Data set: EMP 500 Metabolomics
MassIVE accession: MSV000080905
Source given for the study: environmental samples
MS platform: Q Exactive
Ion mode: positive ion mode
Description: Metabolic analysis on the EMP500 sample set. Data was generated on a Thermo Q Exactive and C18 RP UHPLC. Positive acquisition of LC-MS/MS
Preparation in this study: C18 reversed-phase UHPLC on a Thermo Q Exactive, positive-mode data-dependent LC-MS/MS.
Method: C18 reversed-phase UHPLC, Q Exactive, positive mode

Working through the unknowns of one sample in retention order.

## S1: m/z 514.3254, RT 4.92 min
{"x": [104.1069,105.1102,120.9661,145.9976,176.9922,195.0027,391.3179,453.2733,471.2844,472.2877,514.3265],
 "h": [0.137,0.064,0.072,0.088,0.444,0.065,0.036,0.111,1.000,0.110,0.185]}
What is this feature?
Probably LPE O-20:2, C25H50NO6P, as [M+Na]+. (p = 0.78).
Assigned peaks: 104.1069 C5H14NO+ | 145.9976 C2H6NNaO3P+ | 176.9922 C3H7NaO5P+ | 195.0027 C3H9NaO6P+ | 453.2733 C23H43NaO5P+ loss of C2H7NO | 471.2844 C23H45NaO6P+ loss of C2H5N | 514.3265 precursor

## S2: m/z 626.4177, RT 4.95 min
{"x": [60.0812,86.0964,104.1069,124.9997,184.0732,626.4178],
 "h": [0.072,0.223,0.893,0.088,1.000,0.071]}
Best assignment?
Probably LPC 26:5, C34H60NO7P, as [M+H]+. (p = 0.73).
Assigned peaks: 60.0812 C3H10N+ | 86.0964 C5H12N+ | 104.1069 C5H14NO+ | 124.9997 C2H6O4P+ | 184.0732 C5H15NO4P+ | 626.4178 precursor

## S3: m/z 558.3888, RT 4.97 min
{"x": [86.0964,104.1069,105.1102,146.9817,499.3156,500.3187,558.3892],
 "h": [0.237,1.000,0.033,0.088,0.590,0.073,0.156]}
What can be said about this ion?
Likely formula C28H58NO6P ([M+Na]+, ion C28H58NNaO6P+). Class: Glycerophospholipids. (p = 0.99).
Assigned peaks: 86.0964 C5H12N+ | 104.1069 C5H14NO+ | 146.9817 C2H5NaO4P+ | 499.3156 C25H49NaO6P+ loss of C3H9N | 558.3892 precursor

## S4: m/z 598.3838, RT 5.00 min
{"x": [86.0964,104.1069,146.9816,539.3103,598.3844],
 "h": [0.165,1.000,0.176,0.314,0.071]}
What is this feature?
Probably PC O-22:2, C30H58NO7P, as [M+Na]+. (p = 0.87).
Assigned peaks: 86.0964 C5H12N+ | 104.1069 C5H14NO+ | 146.9816 C2H5NaO4P+ | 539.3103 C27H49NaO7P+ loss of C3H9N | 598.3844 precursor

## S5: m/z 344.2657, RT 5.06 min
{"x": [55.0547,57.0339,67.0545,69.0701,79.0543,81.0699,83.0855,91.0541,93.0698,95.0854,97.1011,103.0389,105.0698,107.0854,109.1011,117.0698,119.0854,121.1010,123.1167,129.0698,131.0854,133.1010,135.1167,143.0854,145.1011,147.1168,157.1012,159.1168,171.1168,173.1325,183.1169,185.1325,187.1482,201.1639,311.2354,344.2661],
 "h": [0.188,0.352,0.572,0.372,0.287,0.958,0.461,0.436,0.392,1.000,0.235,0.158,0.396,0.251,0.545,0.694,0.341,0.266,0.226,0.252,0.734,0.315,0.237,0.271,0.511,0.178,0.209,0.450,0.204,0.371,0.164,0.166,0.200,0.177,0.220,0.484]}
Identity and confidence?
By mass alone: 147.1168 C11H15+, 143.0854 C11H11+, 135.1167 C10H15+, 133.1010 C10H13+, 131.0854 C10H11+, 129.0698 C10H9+, 123.1167 C9H15+, 121.1010 C9H13+, 119.0854 C9H11+, 117.0698 C9H9+, 109.1011 C8H13+, 107.0854 C8H11+, 105.0698 C8H9+, 103.0389 C4H7O3+, 97.1011 C7H13+, 95.0854 C7H11+, 93.0698 C7H9+, 91.0541 C7H7+, 83.0855 C6H11+, 81.0699 C6H9+, 79.0543 C6H7+, 69.0701 C5H9+, 67.0545 C5H7+, 57.0339 C3H5O+, 55.0547 C4H7+. No formula scored well. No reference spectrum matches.

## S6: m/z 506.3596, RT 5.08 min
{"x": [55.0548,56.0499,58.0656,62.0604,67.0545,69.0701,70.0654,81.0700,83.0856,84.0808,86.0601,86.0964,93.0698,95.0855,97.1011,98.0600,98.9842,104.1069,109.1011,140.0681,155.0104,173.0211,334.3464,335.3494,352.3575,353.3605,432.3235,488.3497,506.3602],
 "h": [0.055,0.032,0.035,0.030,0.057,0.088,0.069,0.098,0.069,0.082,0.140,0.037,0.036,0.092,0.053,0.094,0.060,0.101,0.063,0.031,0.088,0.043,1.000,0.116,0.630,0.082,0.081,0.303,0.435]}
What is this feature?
Tentatively the lipid LPE O-21:2 (C26H52NO6P, [M+H]+). (p = 0.60).
Assigned peaks: 55.0548 C4H7+ | 67.0545 C5H7+ | 69.0701 C5H9+ | 70.0654 C4H8N+ | 81.0700 C6H9+ | 83.0856 C6H11+ | 84.0808 C5H10N+ | 86.0601 C4H8NO+ | 95.0855 C7H11+ | 97.1011 C7H13+ | 98.0600 C5H8NO+ | 98.9842 H4O4P+ | 104.1069 C5H14NO+ | 109.1011 C8H13+ | 155.0104 C3H8O5P+ | 173.0211 C3H10O6P+ | 334.3464 C23H44N+ | 352.3575 C23H46NO+ | 432.3235 C23H47NO4P+ loss of C3H6O2 | 488.3497 C26H51NO5P+ loss of H2O | 506.3602 precursor

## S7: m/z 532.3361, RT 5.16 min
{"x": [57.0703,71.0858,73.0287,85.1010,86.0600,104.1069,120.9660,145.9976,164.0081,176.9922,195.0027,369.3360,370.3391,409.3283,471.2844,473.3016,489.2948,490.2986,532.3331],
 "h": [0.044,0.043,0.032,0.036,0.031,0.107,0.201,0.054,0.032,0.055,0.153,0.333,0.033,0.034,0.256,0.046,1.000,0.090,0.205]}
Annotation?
Tentatively the lipid LPE 20:0 (C25H52NO7P, [M+Na]+). (p = 0.66).
Assigned peaks: 57.0703 C4H9+ | 71.0858 C5H11+ | 104.1069 C5H14NO+ | 145.9976 C2H6NNaO3P+ | 176.9922 C3H7NaO5P+ | 195.0027 C3H9NaO6P+ | 369.3360 C23H45O3+ | 471.2844 C23H45NaO6P+ loss of C2H7NO | 489.2948 C23H47NaO7P+ loss of C2H5N | 532.3331 precursor

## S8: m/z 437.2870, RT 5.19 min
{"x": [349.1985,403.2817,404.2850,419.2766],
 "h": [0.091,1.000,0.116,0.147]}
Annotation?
Tentative composition C23H42NaO6+. This ion alone may not settle the call.

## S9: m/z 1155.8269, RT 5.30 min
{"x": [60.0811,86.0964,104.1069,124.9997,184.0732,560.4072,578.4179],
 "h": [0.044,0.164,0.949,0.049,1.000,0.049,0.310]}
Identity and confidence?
Probably PC O-22:1, C30H60NO7P, as [2M+H]+. This ion alone may not settle the call. (p = 0.83).
Assigned peaks: 60.0811 C3H10N+ | 86.0964 C5H12N+ | 104.1069 C5H14NO+ | 124.9997 C2H6O4P+ | 184.0732 C5H15NO4P+

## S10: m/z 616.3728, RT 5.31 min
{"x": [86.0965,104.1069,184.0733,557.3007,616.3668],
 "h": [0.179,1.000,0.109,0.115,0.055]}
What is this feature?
Precursor loses C3H9N to 557.3007. By mass alone: 104.1069 C5H14NO+, 86.0965 C5H12N+. Ranked ion formulas (unconfirmed): C35H55NO6P+ (score 0.08, explains 94%). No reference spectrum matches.

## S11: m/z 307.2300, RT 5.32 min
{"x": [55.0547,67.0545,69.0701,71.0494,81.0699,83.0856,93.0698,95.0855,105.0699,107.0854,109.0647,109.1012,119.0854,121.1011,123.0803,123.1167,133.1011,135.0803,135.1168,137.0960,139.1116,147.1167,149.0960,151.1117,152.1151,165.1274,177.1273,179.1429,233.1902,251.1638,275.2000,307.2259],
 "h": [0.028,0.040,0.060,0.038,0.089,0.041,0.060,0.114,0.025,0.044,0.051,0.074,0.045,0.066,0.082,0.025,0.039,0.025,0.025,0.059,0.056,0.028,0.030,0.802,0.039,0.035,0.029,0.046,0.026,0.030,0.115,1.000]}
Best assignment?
By mass alone: 107.0854 C8H11+, 95.0855 C7H11+, 93.0698 C7H9+, 83.0856 C6H11+, 81.0699 C6H9+, 69.0701 C5H9+. Ranked ion formulas (unconfirmed): C16H35O3S+ (score 0.45, explains 86%). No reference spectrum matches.

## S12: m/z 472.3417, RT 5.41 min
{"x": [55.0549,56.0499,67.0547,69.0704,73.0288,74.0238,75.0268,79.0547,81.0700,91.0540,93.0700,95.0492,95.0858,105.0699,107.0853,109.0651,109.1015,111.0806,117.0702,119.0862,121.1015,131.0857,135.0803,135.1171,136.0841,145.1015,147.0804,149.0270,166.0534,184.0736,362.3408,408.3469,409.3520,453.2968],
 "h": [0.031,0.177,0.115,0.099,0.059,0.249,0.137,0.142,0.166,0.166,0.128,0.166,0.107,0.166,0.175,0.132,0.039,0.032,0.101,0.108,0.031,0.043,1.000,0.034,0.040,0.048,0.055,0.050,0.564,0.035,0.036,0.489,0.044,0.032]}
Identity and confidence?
Tentative composition C29H46NO4+. (p = 0.85).
Assigned peaks: 56.0499 C3H6N+ | 67.0547 C5H7+ | 69.0704 C5H9+ | 73.0288 C3H5O2+ | 74.0238 C2H4NO2+ | 79.0547 C6H7+ | 81.0700 C6H9+ | 91.0540 C7H7+ | 93.0700 C7H9+ | 95.0492 C6H7O+ | 95.0858 C7H11+ | 105.0699 C8H9+ | 107.0853 C8H11+ | 109.0651 C7H9O+ | 117.0702 C9H9+ | 119.0862 C9H11+ | 131.0857 C10H11+ | 135.0803 C9H11O+ | 145.1015 C11H13+ | 147.0804 C10H11O+

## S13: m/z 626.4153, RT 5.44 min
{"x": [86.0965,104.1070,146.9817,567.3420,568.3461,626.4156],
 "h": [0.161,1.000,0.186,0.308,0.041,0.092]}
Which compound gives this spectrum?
Tentatively the lipid LPC 24:2 (C32H62NO7P, [M+Na]+). (p = 0.53).
Assigned peaks: 86.0965 C5H12N+ | 104.1070 C5H14NO+ | 146.9817 C2H5NaO4P+ | 567.3420 C29H53NaO7P+ loss of C3H9N | 626.4156 precursor

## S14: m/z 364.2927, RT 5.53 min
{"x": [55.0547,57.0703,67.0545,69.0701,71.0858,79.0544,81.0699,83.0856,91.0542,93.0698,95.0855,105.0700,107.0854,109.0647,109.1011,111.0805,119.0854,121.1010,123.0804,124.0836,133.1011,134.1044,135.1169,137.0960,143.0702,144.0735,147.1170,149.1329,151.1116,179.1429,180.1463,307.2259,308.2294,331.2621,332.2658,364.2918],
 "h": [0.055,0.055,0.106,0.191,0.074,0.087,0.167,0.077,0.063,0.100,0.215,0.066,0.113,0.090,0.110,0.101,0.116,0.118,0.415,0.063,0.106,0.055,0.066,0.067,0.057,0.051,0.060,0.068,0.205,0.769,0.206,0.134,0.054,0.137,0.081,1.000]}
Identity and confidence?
Tentative composition C23H39O3+. What was isolated is the M+1 isotope of that ion. (p = 0.90)

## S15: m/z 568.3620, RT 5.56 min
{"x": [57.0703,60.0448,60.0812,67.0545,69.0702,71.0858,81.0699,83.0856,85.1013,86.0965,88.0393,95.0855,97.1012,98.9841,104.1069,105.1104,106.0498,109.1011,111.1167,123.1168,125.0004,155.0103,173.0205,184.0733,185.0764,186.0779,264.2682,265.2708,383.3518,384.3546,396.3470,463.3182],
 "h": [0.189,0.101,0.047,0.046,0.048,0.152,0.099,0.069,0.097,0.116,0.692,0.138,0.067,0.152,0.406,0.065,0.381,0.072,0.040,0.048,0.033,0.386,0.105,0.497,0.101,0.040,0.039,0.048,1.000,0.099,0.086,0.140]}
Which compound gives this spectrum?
Tentatively the lipid LPS 21:0 (C27H54NO9P, [M+H]+). (p = 0.68).
Assigned peaks: 57.0703 C4H9+ | 60.0448 C2H6NO+ | 60.0812 C3H10N+ | 67.0545 C5H7+ | 69.0702 C5H9+ | 71.0858 C5H11+ | 81.0699 C6H9+ | 83.0856 C6H11+ | 85.1013 C6H13+ | 86.0965 C5H12N+ | 88.0393 C3H6NO2+ | 95.0855 C7H11+ | 97.1012 C7H13+ | 98.9841 H4O4P+ | 104.1069 C5H14NO+ | 106.0498 C3H8NO3+ | 109.1011 C8H13+ | 111.1167 C8H15+ | 123.1168 C9H15+ | 155.0103 C3H8O5P+ | 173.0205 C3H10O6P+ | 184.0733 C5H15NO4P+ | 383.3518 C24H47O3+ | 396.3470 C24H46NO3+ | 463.3182 C24H48O6P+
